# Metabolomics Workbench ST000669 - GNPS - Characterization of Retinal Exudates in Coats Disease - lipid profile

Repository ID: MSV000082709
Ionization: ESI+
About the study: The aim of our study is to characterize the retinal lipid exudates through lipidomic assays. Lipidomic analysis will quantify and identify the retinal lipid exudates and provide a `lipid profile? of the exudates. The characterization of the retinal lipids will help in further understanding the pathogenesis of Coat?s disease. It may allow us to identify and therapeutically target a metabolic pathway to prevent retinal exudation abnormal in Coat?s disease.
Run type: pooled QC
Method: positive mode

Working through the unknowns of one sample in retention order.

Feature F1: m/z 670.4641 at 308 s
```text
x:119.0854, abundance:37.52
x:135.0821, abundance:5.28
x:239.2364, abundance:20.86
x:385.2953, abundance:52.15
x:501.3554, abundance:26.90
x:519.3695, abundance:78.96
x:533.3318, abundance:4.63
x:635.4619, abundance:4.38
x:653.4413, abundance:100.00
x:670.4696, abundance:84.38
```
Ion formula probably C40H64NO7+. Confidence 0.62.
Fragment ions: 119.0854: C9H11+; 239.2364: C16H31O+; 385.2953: C22H41O5+; 501.3554: C31H49O5+ (C9H15NO2 lost); 519.3695: C31H51O6+ (C9H13NO lost); 653.4413: C40H61O7+ (NH3 lost); 670.4696: precursor

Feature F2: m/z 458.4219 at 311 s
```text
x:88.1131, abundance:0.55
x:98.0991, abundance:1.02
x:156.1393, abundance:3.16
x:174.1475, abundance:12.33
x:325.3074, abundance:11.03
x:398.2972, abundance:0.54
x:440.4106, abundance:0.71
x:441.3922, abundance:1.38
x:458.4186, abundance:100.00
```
Ion formula probably C27H56NO4+. This scan alone may not settle the call.

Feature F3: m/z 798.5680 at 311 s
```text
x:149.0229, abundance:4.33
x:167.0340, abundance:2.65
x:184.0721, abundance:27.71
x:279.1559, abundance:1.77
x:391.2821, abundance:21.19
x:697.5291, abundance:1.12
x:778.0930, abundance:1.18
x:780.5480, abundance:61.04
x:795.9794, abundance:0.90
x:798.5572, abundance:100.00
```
The ion is C44H81NO9P+.

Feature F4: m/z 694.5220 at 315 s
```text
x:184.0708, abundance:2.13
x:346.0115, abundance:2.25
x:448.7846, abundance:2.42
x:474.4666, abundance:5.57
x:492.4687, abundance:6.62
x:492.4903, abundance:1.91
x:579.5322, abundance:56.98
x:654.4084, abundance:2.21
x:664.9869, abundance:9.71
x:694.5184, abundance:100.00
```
Ranked ion formulas (unconfirmed): C38H73NNaO8+ 0.08. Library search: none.

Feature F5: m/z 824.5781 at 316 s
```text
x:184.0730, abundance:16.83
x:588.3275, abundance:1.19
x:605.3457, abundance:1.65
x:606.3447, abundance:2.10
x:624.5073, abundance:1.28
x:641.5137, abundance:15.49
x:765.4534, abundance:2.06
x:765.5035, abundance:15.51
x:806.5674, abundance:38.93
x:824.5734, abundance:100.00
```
Tentatively the lipid PC 38:5;O (C46H82NO9P, [M+H]+). Confidence 0.58.
Fragment ions: 184.0730: C5H15NO4P+; 765.5035: C43H74O9P+ (C3H9N lost); 806.5674: C46H81NO8P+ (H2O lost); 824.5734: precursor

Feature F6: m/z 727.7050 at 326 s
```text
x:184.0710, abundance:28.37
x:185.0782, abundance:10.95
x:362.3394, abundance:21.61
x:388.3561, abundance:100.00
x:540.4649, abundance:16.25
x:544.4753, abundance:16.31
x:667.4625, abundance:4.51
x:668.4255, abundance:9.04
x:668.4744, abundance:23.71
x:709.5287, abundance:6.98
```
Ranked ion formulas (unconfirmed): C48H91N2O2+ 0.24. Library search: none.

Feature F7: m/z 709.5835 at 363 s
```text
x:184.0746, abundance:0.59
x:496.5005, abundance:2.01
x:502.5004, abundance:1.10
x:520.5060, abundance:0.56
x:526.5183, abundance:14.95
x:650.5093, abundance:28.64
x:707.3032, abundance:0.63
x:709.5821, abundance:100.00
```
Losses from the precursor: C3H9N to 650.5093. Ranked ion formulas (unconfirmed): C38H82N2O7P+ 0.12. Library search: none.

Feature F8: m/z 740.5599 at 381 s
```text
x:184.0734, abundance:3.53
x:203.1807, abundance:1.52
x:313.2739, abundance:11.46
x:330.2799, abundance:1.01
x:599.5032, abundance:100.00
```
Ion formula probably C42H79NO7P+. This scan alone may not settle the call. Confidence 0.70.
Fragment ions: 313.2739: C19H37O3+; 599.5032: C39H67O4+ (C3H12NO3P lost)
